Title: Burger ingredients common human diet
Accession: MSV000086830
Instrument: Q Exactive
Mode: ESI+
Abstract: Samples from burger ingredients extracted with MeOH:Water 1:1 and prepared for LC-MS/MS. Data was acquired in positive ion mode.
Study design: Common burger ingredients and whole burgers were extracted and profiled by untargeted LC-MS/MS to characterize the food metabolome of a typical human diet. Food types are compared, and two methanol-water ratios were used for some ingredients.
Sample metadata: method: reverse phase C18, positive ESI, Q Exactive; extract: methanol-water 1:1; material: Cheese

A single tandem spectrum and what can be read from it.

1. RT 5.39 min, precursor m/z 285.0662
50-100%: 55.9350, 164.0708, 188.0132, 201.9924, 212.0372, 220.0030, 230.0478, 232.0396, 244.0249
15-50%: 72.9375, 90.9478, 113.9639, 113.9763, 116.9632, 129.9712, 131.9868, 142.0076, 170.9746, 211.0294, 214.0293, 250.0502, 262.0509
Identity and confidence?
Reads as iron adduct ion (FeC11H19NO4+).
